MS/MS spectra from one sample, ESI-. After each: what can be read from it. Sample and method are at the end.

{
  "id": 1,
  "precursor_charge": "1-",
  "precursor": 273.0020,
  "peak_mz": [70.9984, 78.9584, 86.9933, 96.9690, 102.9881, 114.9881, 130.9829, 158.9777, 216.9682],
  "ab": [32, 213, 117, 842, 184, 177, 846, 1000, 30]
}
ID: Ion formula probably C6H10O10P-. RT = 0.5 min CE 35.

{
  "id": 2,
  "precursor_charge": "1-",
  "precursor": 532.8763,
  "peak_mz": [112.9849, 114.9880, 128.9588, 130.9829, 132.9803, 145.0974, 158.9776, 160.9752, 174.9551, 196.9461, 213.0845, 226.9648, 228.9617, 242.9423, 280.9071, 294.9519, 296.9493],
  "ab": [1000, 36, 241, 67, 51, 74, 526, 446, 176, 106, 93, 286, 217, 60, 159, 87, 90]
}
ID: Reads as inorganic or metal-containing ion. (p = 0.65). RT = 0.6 min CE 35.

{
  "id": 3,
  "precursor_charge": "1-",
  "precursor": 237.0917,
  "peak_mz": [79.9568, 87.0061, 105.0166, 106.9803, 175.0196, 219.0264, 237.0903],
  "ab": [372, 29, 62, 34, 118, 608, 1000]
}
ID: Composition C8H17N2O4S-; not identified further. RT = 0.7 min CE 35.

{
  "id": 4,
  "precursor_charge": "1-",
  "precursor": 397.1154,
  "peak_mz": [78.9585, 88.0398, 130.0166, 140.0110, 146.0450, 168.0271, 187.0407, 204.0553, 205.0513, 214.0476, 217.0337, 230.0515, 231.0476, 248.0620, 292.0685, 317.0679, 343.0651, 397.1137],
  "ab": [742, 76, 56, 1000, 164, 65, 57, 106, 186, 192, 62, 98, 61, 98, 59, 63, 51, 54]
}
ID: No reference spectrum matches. No confident formula. RT = 0.7 min CE 35.

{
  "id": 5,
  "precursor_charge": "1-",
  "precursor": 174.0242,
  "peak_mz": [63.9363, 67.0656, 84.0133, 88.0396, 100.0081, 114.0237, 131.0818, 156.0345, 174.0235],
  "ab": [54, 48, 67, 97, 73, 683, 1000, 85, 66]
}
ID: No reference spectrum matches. No confident formula. RT = 0.8 min CE 35.

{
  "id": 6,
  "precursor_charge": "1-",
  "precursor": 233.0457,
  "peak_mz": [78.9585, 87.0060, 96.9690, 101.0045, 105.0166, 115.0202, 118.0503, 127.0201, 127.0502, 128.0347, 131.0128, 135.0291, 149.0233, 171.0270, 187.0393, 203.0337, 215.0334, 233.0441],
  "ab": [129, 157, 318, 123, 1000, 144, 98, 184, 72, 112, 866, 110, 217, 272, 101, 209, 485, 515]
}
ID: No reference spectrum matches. No confident formula. Mass differences fit H2O to 215.0334, CH2O to 203.0337, CH2O2 to 187.0393. RT = 0.8 min CE 35.

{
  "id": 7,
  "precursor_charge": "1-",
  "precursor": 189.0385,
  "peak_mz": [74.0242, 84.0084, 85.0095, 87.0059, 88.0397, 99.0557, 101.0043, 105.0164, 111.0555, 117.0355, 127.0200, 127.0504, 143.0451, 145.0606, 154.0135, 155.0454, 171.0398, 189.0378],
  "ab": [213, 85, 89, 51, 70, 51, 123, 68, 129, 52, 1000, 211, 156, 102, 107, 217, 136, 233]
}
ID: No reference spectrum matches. No confident formula. RT = 0.8 min CE 35.

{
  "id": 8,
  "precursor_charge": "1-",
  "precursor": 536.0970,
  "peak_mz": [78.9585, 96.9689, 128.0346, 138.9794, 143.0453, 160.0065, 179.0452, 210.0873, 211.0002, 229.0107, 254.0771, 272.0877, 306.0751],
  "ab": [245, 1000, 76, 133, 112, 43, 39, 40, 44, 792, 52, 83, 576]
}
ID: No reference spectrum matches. No confident formula. RT = 1.3 min CE 35.

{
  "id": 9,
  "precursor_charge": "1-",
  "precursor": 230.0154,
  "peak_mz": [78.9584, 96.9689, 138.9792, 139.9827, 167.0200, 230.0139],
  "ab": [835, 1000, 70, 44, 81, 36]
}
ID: [M-H]- of C5H11O8P; best candidate, uncertain: Ribose-5-phosphate, O=CC(O)C(O)C(O)COP(=O)(O)O. The selected precursor is its M+1 isotope peak. (p = 0.54). RT = 1.4 min CE 35.

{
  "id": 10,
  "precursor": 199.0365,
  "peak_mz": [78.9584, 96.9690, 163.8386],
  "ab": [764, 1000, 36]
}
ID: Reads as inorganic or metal-containing ion. (p = 0.80) The spectrum may be mixed. RT = 1.5 min CE 35.

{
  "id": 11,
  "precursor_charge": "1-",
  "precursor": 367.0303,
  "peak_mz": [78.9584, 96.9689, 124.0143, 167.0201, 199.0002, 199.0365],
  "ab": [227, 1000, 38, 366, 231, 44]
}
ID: Ion formula probably C8H17NO11PS-. The selected precursor is its M+1 isotope peak. (p = 0.84). RT = 1.5 min CE 35.

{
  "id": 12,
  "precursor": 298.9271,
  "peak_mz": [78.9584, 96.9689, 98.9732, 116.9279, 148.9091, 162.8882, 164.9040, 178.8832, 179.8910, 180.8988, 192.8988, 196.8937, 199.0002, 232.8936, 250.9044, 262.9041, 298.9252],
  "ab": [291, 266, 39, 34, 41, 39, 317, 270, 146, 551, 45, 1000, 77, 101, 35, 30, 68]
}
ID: Reads as inorganic or metal-containing ion. (p = 0.80). RT = 1.5 min CE 35.

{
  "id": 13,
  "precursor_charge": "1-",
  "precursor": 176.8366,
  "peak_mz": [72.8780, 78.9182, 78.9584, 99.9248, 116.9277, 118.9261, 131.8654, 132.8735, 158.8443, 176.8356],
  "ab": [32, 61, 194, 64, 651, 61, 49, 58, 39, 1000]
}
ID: Reads as inorganic or metal-containing ion. (p = 0.80). RT = 1.6 min CE 35.

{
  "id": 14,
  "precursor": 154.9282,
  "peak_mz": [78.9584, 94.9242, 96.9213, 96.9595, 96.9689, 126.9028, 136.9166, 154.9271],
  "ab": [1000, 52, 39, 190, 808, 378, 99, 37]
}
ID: Reads as inorganic or metal-containing ion. (p = 0.80). RT = 1.7 min CE 35.

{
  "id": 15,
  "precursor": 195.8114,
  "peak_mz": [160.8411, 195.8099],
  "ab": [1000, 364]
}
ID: Reads as inorganic or metal-containing ion. (p = 0.80). RT = 1.9 min CE 35.

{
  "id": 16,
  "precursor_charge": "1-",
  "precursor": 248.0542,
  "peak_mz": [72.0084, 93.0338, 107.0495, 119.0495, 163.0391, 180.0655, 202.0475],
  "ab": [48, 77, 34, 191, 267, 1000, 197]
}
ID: Ion formula probably C10H11NNaO5-. Another ion of the same compound would help confirm this. (p = 0.84). RT = 2.1 min CE 35.
Fragment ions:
  m/z 72.0084 C2H2NO2-
  m/z 93.0338 C6H5O-
  m/z 119.0495 C8H7O-
  m/z 163.0391 C9H7O3-
  m/z 180.0655 C9H10NO3-
  m/z 202.0475 C9H9NNaO3-

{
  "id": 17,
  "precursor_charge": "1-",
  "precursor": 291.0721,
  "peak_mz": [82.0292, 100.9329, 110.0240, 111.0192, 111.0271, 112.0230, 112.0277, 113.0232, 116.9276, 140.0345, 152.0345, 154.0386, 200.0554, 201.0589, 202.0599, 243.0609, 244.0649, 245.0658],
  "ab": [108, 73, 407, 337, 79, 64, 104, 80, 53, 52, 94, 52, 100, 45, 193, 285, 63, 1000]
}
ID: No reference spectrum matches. No confident formula. RT = 2.1 min CE 35.

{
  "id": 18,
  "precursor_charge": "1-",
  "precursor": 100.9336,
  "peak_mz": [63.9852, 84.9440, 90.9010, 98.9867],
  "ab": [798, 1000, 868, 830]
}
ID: Reads as inorganic or metal-containing ion. (p = 0.65). RT = 2.2 min CE 35.

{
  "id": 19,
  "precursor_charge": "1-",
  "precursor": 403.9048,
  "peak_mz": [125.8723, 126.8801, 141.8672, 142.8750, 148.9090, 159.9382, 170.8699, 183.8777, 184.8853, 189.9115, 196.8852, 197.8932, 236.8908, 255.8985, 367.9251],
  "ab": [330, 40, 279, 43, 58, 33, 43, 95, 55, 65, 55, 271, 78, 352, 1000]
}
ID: Reads as inorganic or metal-containing ion. (p = 0.80). RT = 2.2 min CE 35.

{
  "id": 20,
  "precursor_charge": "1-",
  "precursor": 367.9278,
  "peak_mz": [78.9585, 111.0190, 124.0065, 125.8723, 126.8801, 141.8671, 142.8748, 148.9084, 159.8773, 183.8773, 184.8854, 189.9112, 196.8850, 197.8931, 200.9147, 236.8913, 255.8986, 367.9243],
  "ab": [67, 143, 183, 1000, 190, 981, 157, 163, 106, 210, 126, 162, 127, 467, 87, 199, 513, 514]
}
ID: Reads as inorganic or metal-containing ion. (p = 0.80). RT = 2.2 min CE 35.

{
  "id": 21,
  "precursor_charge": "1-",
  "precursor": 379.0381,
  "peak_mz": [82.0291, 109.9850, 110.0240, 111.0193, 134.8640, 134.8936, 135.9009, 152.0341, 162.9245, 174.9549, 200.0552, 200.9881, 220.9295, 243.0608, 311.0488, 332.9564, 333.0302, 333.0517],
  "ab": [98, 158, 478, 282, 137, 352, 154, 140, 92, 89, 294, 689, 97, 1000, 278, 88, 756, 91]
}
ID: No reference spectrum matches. Ranked ion formulas (unconfirmed): C13H16ClN2O7S- (71% of fragment height). Mass differences fit CH2O2 to 333.0302. RT = 2.2 min CE 35.

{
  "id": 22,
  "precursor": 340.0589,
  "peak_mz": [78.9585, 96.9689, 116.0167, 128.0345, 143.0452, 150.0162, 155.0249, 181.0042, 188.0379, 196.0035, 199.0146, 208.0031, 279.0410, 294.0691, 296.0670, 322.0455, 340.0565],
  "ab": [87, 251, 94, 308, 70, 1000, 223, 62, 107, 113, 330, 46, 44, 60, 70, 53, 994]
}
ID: Tentatively NC(CSCN1C(=O)CCC1C(=O)O)C(=O)NCC(=O)O or a related isomer (C11H17N3O6S, [M+Na-2H]-). Likely class: Carboxylic acids and derivatives. Another ion of the same compound would help confirm this. (p = 0.52). RT = 2.3 min CE 35.
Fragment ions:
  m/z 116.0167 C4H6NOS-
  m/z 128.0345 C5H6NO3-
  m/z 143.0452 C5H7N2O3-
  m/z 150.0162 C5H5NNaO3-
  m/z 181.0042 C5H6N2NaO2S-
  m/z 188.0379 C7H10NO3S-
  m/z 196.0035 C6H7NNaO3S-
  m/z 208.0031 C7H7NNaO3S-
  m/z 279.0410 C10H12N2NaO4S-
  m/z 294.0691 C10H13N3NaO6-
  m/z 296.0670 C10H15N3NaO4S-
  m/z 322.0455 C11H13N3NaO5S-
  m/z 340.0565 C11H15N3NaO6S- (precursor)

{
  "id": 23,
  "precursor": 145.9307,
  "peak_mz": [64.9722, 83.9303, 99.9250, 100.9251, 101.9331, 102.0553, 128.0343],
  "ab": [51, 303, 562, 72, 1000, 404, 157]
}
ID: Reads as inorganic or metal-containing ion. (p = 0.80). RT = 2.6 min CE 35.

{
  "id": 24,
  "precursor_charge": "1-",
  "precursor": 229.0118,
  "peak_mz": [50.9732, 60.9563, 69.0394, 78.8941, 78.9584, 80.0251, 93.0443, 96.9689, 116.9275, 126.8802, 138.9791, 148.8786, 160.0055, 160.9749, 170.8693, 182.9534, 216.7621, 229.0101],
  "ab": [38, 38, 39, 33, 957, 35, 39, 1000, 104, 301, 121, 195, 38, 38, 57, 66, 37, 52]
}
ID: Ion formula probably C5H10O8P-. Another ion of the same compound would help confirm this. (p = 0.86). RT = 2.7 min CE 35.
Fragment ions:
  m/z 78.9584 O3P-
  m/z 96.9689 H2O4P-
  m/z 138.9791 C2H4O5P-
  m/z 229.0101 C5H10O8P- (precursor)

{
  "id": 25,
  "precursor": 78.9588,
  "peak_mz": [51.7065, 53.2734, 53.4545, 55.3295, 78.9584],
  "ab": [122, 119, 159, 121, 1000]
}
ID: Composition O3P-; not identified further. Possibly formed in the source. RT = 3.5 min CE 35.

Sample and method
Organism: Homo sapiens
Instrument: Thermo Fusion Tribrid Orbitrap
Preparation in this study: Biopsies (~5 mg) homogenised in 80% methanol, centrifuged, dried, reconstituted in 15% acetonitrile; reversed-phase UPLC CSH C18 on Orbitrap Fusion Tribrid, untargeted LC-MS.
Sample: material: colon biopsy; treatment: none (non-IBD control); clinical group: non-IBD control; factor: Control; sample source: Biopsy
Data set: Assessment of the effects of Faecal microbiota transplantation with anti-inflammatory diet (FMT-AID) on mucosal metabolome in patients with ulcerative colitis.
